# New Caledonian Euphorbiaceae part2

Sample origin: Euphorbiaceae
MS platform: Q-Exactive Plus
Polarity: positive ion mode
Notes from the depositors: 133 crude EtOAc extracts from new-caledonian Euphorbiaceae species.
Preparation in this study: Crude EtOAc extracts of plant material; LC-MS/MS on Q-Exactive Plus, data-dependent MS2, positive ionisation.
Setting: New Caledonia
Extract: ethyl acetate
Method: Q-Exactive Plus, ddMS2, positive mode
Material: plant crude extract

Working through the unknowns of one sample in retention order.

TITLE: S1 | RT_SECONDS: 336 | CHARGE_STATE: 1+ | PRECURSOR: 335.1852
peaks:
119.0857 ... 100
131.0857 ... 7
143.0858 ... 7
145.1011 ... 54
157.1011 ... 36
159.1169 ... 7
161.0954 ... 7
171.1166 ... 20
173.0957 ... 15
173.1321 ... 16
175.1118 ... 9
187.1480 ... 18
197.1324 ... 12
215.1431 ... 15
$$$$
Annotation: Small ions: 171.1166 C13H15+, 159.1169 C12H15+, 157.1011 C12H13+, 145.1011 C11H13+, 143.0858 C11H11+, 131.0857 C10H11+, 119.0857 C9H11+. Formula: undetermined. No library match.

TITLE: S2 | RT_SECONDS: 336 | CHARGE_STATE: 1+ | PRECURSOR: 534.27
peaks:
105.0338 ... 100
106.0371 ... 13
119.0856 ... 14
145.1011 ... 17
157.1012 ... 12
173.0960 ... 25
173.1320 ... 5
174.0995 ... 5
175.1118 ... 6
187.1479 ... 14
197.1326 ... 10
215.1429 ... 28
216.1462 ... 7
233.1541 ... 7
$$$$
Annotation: Small ions: 157.1012 C12H13+, 145.1011 C11H13+, 119.0856 C9H11+. Formula: undetermined. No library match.

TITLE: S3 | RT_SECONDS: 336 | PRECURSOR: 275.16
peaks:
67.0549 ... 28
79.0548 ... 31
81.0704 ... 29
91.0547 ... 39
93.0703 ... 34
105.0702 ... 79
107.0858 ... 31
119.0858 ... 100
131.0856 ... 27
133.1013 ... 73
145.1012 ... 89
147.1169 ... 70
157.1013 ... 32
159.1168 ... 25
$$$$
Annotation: Small ions: 147.1169 C11H15+, 133.1013 C10H13+, 107.0858 C8H11+, 105.0702 C8H9+, 93.0703 C7H9+, 91.0547 C7H7+, 81.0704 C6H9+, 79.0548 C6H7+, 67.0549 C5H7+. Commonly read as 91.0547 (benzyl or tropylium), though other structures fit. Formula: undetermined. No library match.

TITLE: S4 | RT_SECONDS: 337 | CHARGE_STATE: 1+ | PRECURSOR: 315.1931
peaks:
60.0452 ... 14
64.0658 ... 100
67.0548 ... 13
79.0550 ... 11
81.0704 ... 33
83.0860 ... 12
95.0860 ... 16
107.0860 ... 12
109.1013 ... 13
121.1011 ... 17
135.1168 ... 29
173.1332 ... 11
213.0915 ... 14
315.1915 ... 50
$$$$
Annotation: Small ions: 173.1332 C13H17+, 135.1168 C10H15+, 109.1013 C8H13+, 107.0860 C8H11+, 95.0860 C7H11+, 83.0860 C6H11+, 81.0704 C6H9+, 79.0550 C6H7+, 67.0548 C5H7+, 60.0452 C2H6NO+. Formula: undetermined. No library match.

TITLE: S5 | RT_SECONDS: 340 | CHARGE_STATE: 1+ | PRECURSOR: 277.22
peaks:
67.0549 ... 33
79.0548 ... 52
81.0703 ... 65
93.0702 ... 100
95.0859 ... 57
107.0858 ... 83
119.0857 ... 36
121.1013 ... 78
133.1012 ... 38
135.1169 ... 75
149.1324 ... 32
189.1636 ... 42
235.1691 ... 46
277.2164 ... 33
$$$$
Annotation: Small ions: 67.0549 C5H7+. Formula: undetermined. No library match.

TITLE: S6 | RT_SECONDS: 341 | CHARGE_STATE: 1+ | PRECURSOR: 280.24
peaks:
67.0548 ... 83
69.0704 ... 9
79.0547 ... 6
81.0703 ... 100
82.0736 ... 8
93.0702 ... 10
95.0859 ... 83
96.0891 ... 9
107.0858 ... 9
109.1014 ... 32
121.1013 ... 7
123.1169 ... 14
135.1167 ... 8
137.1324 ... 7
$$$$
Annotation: Small ions: 137.1324 C10H17+, 135.1167 C10H15+, 123.1169 C9H15+, 109.1014 C8H13+, 107.0858 C8H11+, 95.0859 C7H11+, 93.0702 C7H9+, 81.0703 C6H9+, 79.0547 C6H7+, 69.0704 C5H9+, 67.0548 C5H7+. Formula: undetermined. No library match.

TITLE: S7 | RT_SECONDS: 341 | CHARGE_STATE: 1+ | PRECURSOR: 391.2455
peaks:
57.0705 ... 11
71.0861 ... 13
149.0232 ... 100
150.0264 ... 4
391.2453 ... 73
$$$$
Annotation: Small ions: 71.0861 C5H11+, 57.0705 C4H9+. Formula: undetermined. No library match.

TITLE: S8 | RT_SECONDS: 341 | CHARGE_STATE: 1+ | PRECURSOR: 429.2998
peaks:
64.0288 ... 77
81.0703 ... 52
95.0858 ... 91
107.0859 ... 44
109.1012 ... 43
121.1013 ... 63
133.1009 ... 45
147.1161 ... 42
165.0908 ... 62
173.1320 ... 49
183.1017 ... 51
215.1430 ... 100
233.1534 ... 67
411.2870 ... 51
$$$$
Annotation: Small ions: 133.1009 C10H13+, 109.1012 C8H13+, 107.0859 C8H11+, 95.0858 C7H11+, 81.0703 C6H9+. Formula: undetermined. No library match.

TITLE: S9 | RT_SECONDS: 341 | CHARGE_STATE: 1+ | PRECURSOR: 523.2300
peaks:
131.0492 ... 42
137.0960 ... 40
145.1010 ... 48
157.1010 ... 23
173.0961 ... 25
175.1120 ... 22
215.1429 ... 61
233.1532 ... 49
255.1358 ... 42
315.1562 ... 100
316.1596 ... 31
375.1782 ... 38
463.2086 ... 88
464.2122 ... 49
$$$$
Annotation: Small ions: 157.1010 C12H13+, 145.1010 C11H13+. Formula: undetermined. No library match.

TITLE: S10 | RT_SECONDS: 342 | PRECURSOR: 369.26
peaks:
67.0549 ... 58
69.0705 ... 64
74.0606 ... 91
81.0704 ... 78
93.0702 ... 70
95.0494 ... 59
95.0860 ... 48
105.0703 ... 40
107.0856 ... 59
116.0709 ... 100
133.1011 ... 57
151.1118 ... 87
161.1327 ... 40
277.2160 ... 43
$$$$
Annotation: Small ions: 161.1327 C12H17+, 151.1118 C10H15O+, 133.1011 C10H13+, 116.0709 C5H10NO2+, 107.0856 C8H11+, 105.0703 C8H9+, 95.0860 C7H11+, 95.0494 C6H7O+, 93.0702 C7H9+, 81.0704 C6H9+, 74.0606 C3H8NO+, 69.0705 C5H9+, 67.0549 C5H7+. Formula: undetermined. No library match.

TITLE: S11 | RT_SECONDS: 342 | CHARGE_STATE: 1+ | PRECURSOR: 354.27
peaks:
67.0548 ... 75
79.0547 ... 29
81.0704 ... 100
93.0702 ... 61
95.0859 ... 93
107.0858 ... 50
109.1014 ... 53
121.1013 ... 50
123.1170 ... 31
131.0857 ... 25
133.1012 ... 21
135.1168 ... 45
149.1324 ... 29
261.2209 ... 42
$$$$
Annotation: Small ions: 149.1324 C11H17+, 135.1168 C10H15+, 133.1012 C10H13+, 131.0857 C10H11+, 123.1170 C9H15+, 109.1014 C8H13+, 107.0858 C8H11+, 95.0859 C7H11+, 93.0702 C7H9+, 81.0704 C6H9+, 79.0547 C6H7+, 67.0548 C5H7+. Formula: undetermined. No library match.

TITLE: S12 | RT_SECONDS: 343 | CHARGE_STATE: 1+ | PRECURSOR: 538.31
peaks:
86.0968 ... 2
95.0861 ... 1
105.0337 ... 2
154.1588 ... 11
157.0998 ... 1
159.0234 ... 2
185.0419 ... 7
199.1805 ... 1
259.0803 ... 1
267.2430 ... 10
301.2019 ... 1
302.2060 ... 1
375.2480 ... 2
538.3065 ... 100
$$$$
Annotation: Small ions: 154.1588 C10H20N+, 95.0861 C7H11+, 86.0968 C5H12N+. Commonly read as 86.0968 (leucine or isoleucine immonium), though other structures fit. Formula: undetermined. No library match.

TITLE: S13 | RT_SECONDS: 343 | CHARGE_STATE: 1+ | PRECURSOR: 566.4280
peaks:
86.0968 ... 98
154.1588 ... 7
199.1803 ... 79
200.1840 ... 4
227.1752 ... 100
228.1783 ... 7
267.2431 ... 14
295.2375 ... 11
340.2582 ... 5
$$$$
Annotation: Small ions: 154.1588 C10H20N+, 86.0968 C5H12N+. Commonly read as 86.0968 (leucine or isoleucine immonium), though other structures fit. Formula: undetermined. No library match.

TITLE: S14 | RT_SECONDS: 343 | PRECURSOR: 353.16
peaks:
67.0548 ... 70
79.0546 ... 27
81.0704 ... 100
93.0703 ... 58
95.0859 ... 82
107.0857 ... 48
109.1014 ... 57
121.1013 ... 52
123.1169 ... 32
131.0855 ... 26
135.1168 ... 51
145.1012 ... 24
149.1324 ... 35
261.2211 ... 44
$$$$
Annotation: Small ions: 149.1324 C11H17+, 145.1012 C11H13+, 135.1168 C10H15+, 131.0855 C10H11+, 123.1169 C9H15+, 109.1014 C8H13+, 107.0857 C8H11+, 95.0859 C7H11+, 93.0703 C7H9+, 81.0704 C6H9+, 79.0546 C6H7+, 67.0548 C5H7+. Formula: undetermined. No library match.

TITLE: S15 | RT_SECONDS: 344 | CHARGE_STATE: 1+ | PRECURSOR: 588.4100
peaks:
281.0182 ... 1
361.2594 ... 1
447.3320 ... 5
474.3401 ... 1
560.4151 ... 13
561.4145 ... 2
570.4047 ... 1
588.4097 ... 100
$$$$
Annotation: Formula: undetermined. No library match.
